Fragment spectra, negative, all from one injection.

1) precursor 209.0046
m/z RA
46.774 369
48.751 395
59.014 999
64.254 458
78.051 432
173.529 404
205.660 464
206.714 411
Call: Likely salt cluster ion: C5H7O6Na2-. A better scan would help confirm this. Confidence 0.94. Retention 9.5 min. CE 77.

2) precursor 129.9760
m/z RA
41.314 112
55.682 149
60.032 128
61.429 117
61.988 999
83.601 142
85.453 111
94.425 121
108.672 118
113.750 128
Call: Likely salt cluster ion: CHNO5Na-. A better scan would help confirm this. Confidence 0.95. Retention 9.5 min. CE 77.

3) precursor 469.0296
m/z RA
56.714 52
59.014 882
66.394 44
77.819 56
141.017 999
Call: Likely salt cluster ion: C12H18O12Na5-. Confidence 0.92. Retention 9.5 min. CE 77.

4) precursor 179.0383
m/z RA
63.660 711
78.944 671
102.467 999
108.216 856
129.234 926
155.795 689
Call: Tentative composition C6H11O4S-. A better scan would help confirm this. Some main peaks are unassigned, so the spectrum may be mixed. Retention 9.5 min. CE 77.

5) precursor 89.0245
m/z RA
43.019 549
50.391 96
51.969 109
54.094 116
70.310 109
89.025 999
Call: The ion is C3H5O3-. A better scan would help confirm this. Confidence 0.98. Retention 9.5 min. CE 77.
Assigned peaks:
- 89.025 C3H5O3- (precursor)
- 43.019 C2H3O- (loss of CH2O2)

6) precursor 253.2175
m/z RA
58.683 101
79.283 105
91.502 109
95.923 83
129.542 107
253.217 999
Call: The ion is C16H29O2-. A better scan would help confirm this. Retention 9.5 min. CE 77.

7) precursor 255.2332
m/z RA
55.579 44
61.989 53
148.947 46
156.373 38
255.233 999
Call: The ion is C16H31O2-. A better scan would help confirm this. Retention 9.5 min. CE 77.

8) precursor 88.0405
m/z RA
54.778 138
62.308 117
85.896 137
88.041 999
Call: The ion is C3H6NO2-. A better scan would help confirm this. Retention 9.5 min. CE 77.

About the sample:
Acquired on: Thermo Orbitrap Exploris 240
Run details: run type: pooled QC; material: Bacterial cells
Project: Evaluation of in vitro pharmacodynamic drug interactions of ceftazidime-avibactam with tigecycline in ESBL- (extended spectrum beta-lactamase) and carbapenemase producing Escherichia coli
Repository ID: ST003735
